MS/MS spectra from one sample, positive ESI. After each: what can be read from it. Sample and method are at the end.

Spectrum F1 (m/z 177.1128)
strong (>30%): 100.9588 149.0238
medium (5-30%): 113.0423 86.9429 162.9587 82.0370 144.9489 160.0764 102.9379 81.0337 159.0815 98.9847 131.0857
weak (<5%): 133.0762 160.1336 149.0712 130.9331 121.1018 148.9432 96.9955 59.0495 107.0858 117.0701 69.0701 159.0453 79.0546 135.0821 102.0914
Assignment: Composition C8H17O4+; not identified further. A better scan would help confirm this. Retention 470 s.

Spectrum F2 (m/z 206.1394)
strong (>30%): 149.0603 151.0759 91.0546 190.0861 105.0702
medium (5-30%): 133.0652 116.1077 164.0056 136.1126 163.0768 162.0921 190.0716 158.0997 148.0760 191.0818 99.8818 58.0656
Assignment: Low-mass fragments fit 116.1077 C6H14NO+, 58.0656 C3H8N+. Retention 471 s.

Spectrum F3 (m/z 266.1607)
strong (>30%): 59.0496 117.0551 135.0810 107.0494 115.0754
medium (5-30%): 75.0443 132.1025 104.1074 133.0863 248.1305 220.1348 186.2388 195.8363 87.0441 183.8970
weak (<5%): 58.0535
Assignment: Composition C11H24NO6+; not identified further. A better scan would help confirm this. Retention 472 s.
Peaks: m/z 135.0810 C9H11O+; m/z 133.0863 C6H13O3+; m/z 117.0551 C5H9O3+; m/z 115.0754 C6H11O2+; m/z 107.0494 C7H7O+; m/z 87.0441 C4H7O2+; m/z 75.0443 C3H7O2+; m/z 59.0496 C3H7O+

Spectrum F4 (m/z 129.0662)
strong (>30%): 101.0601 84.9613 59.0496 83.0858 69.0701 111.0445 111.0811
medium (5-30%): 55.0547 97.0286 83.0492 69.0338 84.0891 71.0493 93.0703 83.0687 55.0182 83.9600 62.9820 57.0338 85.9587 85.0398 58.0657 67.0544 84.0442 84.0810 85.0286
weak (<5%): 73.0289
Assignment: Composition C5H9N2O2+; not identified further. Retention 472 s.

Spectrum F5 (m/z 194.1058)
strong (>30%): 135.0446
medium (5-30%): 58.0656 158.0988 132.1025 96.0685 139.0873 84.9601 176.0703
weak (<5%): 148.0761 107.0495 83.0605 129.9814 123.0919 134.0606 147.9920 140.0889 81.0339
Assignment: Low-mass fragments fit 139.0873 C7H11N2O+, 58.0656 C3H8N+. Retention 473 s.

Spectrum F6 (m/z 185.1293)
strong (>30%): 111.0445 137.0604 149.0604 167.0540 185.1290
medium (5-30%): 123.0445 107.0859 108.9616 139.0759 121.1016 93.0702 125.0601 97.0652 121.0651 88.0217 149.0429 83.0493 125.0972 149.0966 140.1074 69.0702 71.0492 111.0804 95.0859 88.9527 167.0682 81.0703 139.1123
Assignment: Ion formula probably C9H17N2O2+. Retention 473 s.
Peaks: m/z 185.1290 precursor; m/z 140.1074 C8H14NO+; m/z 139.0759 C8H11O2+; m/z 125.0972 C8H13O+; m/z 125.0601 C7H9O2+; m/z 121.0651 C8H9O+; m/z 111.0804 C7H11O+; m/z 111.0445 C6H7O2+; m/z 107.0859 C8H11+; m/z 97.0652 C6H9O+; m/z 95.0859 C7H11+; m/z 93.0702 C7H9+; m/z 83.0493 C5H7O+; m/z 81.0703 C6H9+; m/z 71.0492 C4H7O+; m/z 69.0702 C5H9+

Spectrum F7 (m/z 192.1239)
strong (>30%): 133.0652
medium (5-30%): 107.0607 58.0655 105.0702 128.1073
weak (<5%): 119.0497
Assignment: Ion formula probably C8H18NO4+. This spectrum alone may not be enough to confirm it. Retention 473 s.

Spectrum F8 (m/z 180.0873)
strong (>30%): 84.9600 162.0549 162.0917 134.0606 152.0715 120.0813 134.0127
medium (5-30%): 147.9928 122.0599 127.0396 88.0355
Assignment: Unassigned. Retention 474 s.

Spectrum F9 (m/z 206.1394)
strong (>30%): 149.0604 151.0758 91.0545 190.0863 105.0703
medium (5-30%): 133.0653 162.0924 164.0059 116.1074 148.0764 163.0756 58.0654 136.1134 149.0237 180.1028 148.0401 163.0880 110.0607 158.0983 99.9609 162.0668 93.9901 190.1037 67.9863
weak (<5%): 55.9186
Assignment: Low-mass fragments fit 116.1074 C6H14NO+, 58.0654 C3H8N+. Retention 474 s.

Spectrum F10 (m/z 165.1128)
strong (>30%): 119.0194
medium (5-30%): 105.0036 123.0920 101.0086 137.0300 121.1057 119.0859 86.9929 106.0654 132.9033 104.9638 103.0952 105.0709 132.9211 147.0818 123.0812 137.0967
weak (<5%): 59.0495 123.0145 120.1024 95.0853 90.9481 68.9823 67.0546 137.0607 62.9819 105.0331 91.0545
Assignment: Ion formula probably C7H17O4+. This spectrum alone may not be enough to confirm it. Retention 475 s.

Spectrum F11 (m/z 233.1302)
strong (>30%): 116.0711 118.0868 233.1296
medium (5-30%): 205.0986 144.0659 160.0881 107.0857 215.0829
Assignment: Ion formula probably C13H17N2O2+. Retention 476 s.
Peaks: m/z 233.1296 precursor; m/z 205.0986 C11H13N2O2+; m/z 118.0868 C5H12NO2+; m/z 116.0711 C5H10NO2+; m/z 107.0857 C8H11+

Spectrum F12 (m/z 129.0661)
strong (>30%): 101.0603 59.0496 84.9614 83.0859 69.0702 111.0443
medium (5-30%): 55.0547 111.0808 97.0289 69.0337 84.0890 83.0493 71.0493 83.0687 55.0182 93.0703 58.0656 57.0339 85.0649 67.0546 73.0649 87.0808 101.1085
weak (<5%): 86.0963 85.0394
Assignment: Composition C5H9N2O2+; not identified further. Retention 477 s.

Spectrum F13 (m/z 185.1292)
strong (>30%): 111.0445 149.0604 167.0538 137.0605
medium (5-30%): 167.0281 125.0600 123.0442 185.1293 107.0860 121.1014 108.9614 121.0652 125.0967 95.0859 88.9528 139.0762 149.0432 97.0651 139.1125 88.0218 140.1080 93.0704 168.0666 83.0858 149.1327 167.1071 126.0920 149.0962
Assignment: Ion formula probably C9H17N2O2+. Retention 477 s.

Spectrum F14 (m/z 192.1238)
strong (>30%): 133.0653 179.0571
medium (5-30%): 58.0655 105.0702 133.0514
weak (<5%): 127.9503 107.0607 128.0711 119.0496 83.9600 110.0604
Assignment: Ion formula probably C8H18NO4+. This spectrum alone may not be enough to confirm it. Retention 478 s.

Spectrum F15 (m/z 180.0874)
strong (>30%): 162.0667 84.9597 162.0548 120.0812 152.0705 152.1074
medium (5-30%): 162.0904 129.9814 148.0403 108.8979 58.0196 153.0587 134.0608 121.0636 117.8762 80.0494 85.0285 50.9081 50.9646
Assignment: Unknown. Retention 478 s.

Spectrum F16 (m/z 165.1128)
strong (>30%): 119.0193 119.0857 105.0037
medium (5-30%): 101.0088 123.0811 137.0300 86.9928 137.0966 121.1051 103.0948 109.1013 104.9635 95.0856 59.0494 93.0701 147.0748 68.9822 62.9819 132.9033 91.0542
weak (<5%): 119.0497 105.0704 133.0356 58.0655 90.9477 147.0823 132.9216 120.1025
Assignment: Ion formula probably C7H17O4+. This spectrum alone may not be enough to confirm it. Much of the strong signal is not assigned to this ion. Retention 479 s.

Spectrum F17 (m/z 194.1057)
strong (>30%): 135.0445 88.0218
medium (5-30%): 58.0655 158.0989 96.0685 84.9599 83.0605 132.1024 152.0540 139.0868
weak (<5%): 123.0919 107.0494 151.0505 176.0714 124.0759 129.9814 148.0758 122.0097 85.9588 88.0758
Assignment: Low-mass fragments fit 139.0868 C7H11N2O+, 83.0605 C4H7N2+, 58.0655 C3H8N+. Retention 480 s.

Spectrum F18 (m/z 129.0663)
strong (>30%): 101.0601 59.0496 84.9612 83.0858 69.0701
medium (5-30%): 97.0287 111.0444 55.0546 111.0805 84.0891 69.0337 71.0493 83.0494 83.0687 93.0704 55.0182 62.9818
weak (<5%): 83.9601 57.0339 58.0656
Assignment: Composition C5H9N2O2+; not identified further. Retention 481 s.

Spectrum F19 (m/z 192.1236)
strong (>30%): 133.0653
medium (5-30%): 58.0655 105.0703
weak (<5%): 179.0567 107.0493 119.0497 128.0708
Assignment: Ion formula probably C8H18NO4+. This spectrum alone may not be enough to confirm it. Retention 482 s.

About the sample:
Instrument: Q Exactive
Preparation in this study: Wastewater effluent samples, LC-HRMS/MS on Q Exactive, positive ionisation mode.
Material: wastewater effluent
Method: positive mode LC-MS/MS Q Exactive
Data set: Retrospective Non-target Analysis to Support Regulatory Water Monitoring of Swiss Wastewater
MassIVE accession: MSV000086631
